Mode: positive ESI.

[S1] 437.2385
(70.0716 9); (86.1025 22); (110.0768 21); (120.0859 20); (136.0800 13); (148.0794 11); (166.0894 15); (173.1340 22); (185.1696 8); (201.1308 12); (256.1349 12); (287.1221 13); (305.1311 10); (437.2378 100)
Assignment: Fragments with one fitting formula: 173.1340 C13H17+. Eluted at 3.3 min.

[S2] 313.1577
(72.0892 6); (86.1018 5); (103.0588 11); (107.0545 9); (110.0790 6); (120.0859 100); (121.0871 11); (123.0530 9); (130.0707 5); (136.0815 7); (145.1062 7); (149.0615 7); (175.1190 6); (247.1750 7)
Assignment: Tentative composition C18H21N2O3+. A better scan would help confirm this. Some main peaks are unassigned, so the spectrum may be mixed. Eluted at 3.5 min.

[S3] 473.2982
(86.1021 25); (116.0758 26); (120.0861 49); (132.1062 14); (147.1187 14) "C11H15+"; (159.0972 20); (185.1681 17); (187.1483 100) "C14H19+"; (197.1317 13); (201.1279 16) "C14H17O+"; (215.1420 55) "C10H19N2O3+"; (243.1369 42) "C11H19N2O4+"; (247.1180 21) "C11H19O6+"; (263.1421 30)
Assignment: Ion C22H41N4O7+, likely [M+H]+ of C22H40N4O7; structure open. A better scan would help confirm this. Confidence 0.88. Eluted at 3.7 min.

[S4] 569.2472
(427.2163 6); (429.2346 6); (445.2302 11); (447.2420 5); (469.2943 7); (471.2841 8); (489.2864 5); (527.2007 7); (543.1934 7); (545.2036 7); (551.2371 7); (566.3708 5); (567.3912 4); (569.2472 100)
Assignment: Precursor loses H2O to 551.2371, C3H6 to 527.2007. Eluted at 4.7 min.

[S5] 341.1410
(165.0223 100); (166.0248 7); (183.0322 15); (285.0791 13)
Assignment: Tentative composition C20H21O5+. A better scan would help confirm this. Some main peaks are unassigned, so the spectrum may be mixed. Eluted at 5.7 min.

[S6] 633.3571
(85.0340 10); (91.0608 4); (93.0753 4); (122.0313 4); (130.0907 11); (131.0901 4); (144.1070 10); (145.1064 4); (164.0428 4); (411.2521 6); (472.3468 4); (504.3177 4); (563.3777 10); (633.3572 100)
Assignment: Precursor loses C5H7NO3 to 504.3177. Eluted at 6.0 min.

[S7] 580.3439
(97.0712 14); (109.0706 17); (141.0231 54) "C3H9O4S+"; (159.0343 10); (162.0259 16); (179.0519 24); (233.0616 12); (257.1933 28); (258.1991 9); (271.2088 16); (365.3214 11); (383.3332 100); (384.3354 25); (401.3445 25)
Assignment: Tentative composition C30H50N3O6S+. A better scan would help confirm this. Confidence 0.69. Eluted at 6.5 min.
Possible structures for C30H49N3O6S [M+H]+ (probability): CC(C)=CCCC(C)=CCCC(C)=CCCC(C)=CCNC(CCC(=O)NC(CS)C(=O)NCC(=O)O)C(=O)O, p=0.25; CC(C)=CCCC(C)=CCCC(C)=CCCC(C)=CCSCC(NC(=O)CCC(N)C(=O)O)C(=O)NCC(=O)O, p=0.14; something else, p=0.61

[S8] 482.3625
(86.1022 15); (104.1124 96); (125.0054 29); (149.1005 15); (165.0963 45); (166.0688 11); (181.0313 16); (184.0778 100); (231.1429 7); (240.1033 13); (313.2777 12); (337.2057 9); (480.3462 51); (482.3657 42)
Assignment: Ion formula C24H53NO6P+; adduct and structure open. A better scan would help confirm this. Some main peaks are unassigned, so the spectrum may be mixed. Eluted at 6.9 min.

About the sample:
Sample origin: Mus musculus
Mass spectrometer: impact
Preparation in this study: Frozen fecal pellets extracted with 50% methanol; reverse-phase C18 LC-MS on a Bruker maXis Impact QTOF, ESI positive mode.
Infection phase: post
Material: feces
Health: healthy
Method: LC-MS C18 positive ESI, maXis Impact
Latitude and longitude as deposited: 32.84 N, 117.26 W
Time: day 7 post-infection
Treatment: uninfected control
Extract: 50% methanol
